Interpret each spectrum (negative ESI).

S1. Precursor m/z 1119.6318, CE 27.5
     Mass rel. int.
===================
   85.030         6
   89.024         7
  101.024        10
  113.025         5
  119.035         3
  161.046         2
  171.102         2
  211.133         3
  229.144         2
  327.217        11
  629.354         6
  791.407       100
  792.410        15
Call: By mass alone: 113.025 C5H5O3-, 101.024 C4H5O3-, 89.024 C3H5O3-, 85.030 C4H5O2-.

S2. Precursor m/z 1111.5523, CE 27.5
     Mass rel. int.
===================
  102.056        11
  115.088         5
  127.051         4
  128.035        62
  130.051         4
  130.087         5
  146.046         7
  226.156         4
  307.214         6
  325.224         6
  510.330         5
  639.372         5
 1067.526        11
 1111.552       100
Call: By mass alone: 130.051 C5H8NO3-, 128.035 C5H6NO3-, 127.051 C5H7N2O2-, 115.088 C5H11N2O-, 102.056 C4H8NO2-.

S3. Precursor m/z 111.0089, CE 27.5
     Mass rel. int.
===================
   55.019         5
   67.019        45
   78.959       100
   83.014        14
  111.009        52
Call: C5H3O3-; most likely C5H4O3 as [M-H]-. No structure assigned.

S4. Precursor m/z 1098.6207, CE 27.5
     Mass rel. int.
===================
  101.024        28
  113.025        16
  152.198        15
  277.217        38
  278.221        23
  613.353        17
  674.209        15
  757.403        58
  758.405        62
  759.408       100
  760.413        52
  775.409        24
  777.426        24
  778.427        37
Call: By mass alone: 113.025 C5H5O3-, 101.024 C4H5O3-. Possible markers: 113.025 (hexuronic acid or hexose fragment).

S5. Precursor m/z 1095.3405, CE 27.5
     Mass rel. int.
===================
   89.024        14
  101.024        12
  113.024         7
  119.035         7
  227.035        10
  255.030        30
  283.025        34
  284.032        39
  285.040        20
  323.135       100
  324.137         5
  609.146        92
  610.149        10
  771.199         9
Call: By mass alone: 113.024 C5H5O3-, 101.024 C4H5O3-, 89.024 C3H5O3-.

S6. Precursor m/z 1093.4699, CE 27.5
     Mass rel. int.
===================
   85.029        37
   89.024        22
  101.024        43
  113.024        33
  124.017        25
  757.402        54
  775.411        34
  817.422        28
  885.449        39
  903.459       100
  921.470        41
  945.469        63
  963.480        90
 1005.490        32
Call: Tentative composition C50H77O26-.

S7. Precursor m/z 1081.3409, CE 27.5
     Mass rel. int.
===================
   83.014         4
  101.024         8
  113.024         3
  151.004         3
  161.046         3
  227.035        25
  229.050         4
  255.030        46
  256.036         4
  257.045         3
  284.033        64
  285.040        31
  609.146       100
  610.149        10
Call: Tentative composition C49H61O27-.

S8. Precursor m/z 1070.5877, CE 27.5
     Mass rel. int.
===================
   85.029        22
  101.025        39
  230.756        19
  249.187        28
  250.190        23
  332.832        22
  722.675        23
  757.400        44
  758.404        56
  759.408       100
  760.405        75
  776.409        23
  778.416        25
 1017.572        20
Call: By mass alone: 101.025 C4H5O3-, 85.029 C4H5O2-.

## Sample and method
Source given for the study: Lycium chinense
Mass spectrometer: Q Exactive
Study: Reference metabolome of Lycium chinense, several tissues, redundant spectra removed
